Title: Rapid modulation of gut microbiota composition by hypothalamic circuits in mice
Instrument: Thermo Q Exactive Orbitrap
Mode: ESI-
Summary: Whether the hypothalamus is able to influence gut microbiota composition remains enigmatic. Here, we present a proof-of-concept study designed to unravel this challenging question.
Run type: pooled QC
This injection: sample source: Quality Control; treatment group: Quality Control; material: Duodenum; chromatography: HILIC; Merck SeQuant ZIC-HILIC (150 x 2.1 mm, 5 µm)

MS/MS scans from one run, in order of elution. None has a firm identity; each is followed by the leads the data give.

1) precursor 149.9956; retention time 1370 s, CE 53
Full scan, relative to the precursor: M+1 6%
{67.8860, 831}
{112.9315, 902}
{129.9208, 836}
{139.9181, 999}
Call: Reads as inorganic or metal-containing ion. (p = 0.65)

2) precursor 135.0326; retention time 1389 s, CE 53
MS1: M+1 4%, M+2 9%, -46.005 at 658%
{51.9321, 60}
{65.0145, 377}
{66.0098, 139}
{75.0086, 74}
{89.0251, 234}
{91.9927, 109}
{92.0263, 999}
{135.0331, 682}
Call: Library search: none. No formula scored well. Precursor loses HNCO to 92.0263.

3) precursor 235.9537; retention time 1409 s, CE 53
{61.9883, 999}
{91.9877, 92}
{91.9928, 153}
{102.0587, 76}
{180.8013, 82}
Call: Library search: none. Candidate ion formulas, none certain: C5H3ClN3O4S- (62% of fragment height).

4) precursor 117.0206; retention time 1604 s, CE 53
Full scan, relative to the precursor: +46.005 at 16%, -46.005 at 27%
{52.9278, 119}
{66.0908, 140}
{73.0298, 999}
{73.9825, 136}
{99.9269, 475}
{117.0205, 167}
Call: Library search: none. No formula scored well. Precursor loses CO2 to 73.0298. By mass alone: 73.0298 C3H5O2-.

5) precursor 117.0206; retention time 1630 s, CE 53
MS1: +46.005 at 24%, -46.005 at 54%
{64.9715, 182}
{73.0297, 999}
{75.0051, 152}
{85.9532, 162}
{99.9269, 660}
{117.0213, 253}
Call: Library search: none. No formula scored well. Precursor loses CO2 to 73.0297. By mass alone: 73.0297 C3H5O2-.

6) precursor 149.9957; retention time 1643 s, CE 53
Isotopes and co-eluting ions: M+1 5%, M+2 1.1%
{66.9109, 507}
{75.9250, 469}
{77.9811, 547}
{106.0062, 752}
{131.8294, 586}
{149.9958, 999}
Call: Reads as inorganic or metal-containing ion. (p = 0.65)

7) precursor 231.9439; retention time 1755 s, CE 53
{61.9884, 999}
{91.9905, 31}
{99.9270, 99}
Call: Reads as inorganic or metal-containing ion. A better scan would help confirm this. (p = 0.78)

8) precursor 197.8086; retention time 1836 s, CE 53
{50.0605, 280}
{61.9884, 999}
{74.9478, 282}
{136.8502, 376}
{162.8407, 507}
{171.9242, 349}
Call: Reads as inorganic or metal-containing ion. (p = 0.65)

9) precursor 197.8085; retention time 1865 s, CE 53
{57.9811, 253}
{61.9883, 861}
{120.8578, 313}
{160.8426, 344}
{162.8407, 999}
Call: Reads as inorganic or metal-containing ion. (p = 0.65)

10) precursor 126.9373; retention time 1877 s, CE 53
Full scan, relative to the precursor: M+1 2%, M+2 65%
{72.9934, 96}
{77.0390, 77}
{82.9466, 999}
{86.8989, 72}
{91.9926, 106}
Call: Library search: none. No formula scored well. Precursor loses CO2 to 82.9466.

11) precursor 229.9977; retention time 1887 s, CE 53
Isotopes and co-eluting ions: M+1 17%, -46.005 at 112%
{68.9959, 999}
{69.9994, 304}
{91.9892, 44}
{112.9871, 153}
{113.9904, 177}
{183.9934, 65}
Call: Ion formula C4H3F6O4-; adduct and structure open. Likely class: Organooxygen compounds. The selected precursor is its M+1 isotope peak. (p = 0.95)

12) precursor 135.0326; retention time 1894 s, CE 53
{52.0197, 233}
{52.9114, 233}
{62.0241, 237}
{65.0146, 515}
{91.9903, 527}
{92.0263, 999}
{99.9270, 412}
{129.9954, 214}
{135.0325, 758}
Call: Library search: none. No formula scored well. Precursor loses HNCO to 92.0263. By mass alone: 52.0197 C3H2N-. The spectrum may be mixed.

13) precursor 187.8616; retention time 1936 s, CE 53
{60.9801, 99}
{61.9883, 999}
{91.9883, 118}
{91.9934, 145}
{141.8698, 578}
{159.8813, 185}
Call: Reads as inorganic or metal-containing ion. A better scan would help confirm this. (p = 0.52)
